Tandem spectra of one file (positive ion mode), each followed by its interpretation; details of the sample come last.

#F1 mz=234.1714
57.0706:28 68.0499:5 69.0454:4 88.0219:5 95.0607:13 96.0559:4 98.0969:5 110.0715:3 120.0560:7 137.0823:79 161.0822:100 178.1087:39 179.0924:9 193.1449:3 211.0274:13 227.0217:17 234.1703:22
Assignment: Ion C12H20N5+, likely [M+H]+ of C12H19N5; structure open. Confidence 0.75. tR 895 s.
Assigned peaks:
- m/z 57.0706 C4H9+
- m/z 68.0499 C4H6N+
- m/z 95.0607 C5H7N2+
- m/z 96.0559 C4H6N3+
- m/z 98.0969 C6H12N+
- m/z 120.0560 C6H6N3+
- m/z 137.0823 C6H9N4+ (loss of C6H11N)
- m/z 161.0822 C8H9N4+ (loss of C4H11N)
- m/z 178.1087 C8H12N5+ (loss of C4H8)
- m/z 234.1703 precursor

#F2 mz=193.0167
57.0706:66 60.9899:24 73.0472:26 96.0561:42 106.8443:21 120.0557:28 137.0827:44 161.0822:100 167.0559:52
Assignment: Reads as siloxane background ion. This scan alone may not settle the call. Confidence 0.93. tR 896 s.

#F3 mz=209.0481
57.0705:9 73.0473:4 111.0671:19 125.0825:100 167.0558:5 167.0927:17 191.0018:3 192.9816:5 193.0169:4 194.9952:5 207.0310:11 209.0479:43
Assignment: By mass alone: 111.0671 C4H7N4+, 57.0705 C4H9+. No confident formula. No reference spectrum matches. tR 900 s.

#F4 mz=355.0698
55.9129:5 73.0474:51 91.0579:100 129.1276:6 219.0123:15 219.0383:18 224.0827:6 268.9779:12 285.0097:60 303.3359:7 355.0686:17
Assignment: Reads as siloxane background ion. Confidence 0.95. tR 903 s.

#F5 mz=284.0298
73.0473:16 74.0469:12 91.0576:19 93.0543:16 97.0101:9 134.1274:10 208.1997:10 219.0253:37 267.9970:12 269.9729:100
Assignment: Reads as inorganic or metal-containing ion. This scan alone may not settle the call. Confidence 0.78. tR 908 s.

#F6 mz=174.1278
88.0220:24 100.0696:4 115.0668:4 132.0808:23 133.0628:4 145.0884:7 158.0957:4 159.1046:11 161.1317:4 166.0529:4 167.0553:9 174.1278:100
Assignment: Ion formula C12H16N+; adduct and structure open. This scan alone may not settle the call. tR 909 s.

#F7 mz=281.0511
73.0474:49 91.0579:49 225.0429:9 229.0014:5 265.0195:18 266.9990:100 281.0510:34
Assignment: Reads as siloxane background ion. Confidence 0.95. tR 915 s.

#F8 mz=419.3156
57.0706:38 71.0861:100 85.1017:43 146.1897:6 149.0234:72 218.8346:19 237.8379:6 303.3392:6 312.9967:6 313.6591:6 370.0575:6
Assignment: Ion C26H43O4+, likely [M+H]+ of C26H42O4; structure open. Likely class: Benzene and substituted derivatives. Confidence 0.96. tR 918 s.
Assigned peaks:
- m/z 57.0706 C4H9+
- m/z 71.0861 C5H11+
- m/z 85.1017 C6H13+
- m/z 149.0234 C8H5O3+
Candidates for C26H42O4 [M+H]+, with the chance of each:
- Diisononyl phthalate, CC(C)CCCCCCOC(=O)c1ccccc1C(=O)OCCCCCCC(C)C 30%
- Bis(3,5,5-trimethylhexyl) phthalate, CC(CCOC(=O)c1ccccc1C(=O)OCCC(C)CC(C)(C)C)CC(C)(C)C 5%
- bis(2,4-dimethylheptyl) benzene-1,2-dicarboxylate, CCCC(C)CC(C)COC(=O)c1ccccc1C(=O)OCC(C)CC(C)CCC 3%
- other 62%

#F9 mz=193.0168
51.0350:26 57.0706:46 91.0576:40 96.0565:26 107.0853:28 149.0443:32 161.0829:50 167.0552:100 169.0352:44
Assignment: Reads as magnesium adduct ion (MgC8H9O2S+). This scan alone may not settle the call. Confidence 0.92. tR 918 s.

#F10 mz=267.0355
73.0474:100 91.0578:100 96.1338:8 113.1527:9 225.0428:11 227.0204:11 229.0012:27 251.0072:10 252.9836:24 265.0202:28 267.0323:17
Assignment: Reads as iron adduct ion (FeC8H19O4S+). This scan alone may not settle the call. Confidence 0.83. tR 922 s.

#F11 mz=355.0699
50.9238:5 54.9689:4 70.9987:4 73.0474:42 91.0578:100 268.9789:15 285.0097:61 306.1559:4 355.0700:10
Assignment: Reads as siloxane background ion. Confidence 0.95. tR 925 s.

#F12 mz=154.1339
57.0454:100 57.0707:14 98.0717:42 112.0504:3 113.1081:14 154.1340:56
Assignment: Ion C8H16N3+, likely [M+H]+ of C8H15N3; structure open. Confidence 0.90. tR 930 s.
Assigned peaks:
- m/z 57.0454 C2H5N2+ (loss of C6H11N)
- m/z 57.0707 C4H9+ (loss of C4H7N3)
- m/z 98.0717 C4H8N3+ (loss of C4H8)
- m/z 113.1081 C6H13N2+ (loss of C2H3N)
- m/z 154.1340 precursor

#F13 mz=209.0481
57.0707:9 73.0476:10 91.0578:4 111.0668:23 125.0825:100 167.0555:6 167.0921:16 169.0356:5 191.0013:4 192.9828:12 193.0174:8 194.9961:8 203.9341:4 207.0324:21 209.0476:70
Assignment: By mass alone: 111.0668 C4H7N4+. No confident formula. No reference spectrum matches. tR 933 s.

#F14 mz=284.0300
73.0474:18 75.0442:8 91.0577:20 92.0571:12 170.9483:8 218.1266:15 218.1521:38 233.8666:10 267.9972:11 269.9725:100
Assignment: Reads as inorganic or metal-containing ion. This scan alone may not settle the call. Confidence 0.78. tR 936 s.

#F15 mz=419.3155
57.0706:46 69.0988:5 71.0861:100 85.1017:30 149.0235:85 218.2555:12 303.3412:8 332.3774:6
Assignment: Ion C26H43O4+, likely [M+H]+ of C26H42O4; structure open. Likely class: Benzene and substituted derivatives. Confidence 0.97. tR 944 s.
Assigned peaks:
- m/z 57.0706 C4H9+
- m/z 71.0861 C5H11+
- m/z 85.1017 C6H13+
- m/z 149.0235 C8H5O3+
Candidates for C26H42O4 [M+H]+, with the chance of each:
- Diisononyl phthalate, CC(C)CCCCCCOC(=O)c1ccccc1C(=O)OCCCCCCC(C)C 30%
- Bis(3,5,5-trimethylhexyl) phthalate, CC(CCOC(=O)c1ccccc1C(=O)OCCC(C)CC(C)(C)C)CC(C)(C)C 5%
- bis(2,4-dimethylheptyl) benzene-1,2-dicarboxylate, CCCC(C)CC(C)COC(=O)c1ccccc1C(=O)OCC(C)CC(C)CCC 3%
- other 62%

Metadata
Source given for the study: environmental samples
MS platform: Q Exactive
Preparation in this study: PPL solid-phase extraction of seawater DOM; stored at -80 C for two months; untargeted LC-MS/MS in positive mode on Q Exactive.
Method: LC-MS/MS positive mode, Q Exactive
Material: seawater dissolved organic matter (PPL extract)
Setting: shipboard incubation experiment
Title: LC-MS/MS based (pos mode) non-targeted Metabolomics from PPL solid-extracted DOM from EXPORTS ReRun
Keywords: dom, EXPORTS, Marine Metabolomics
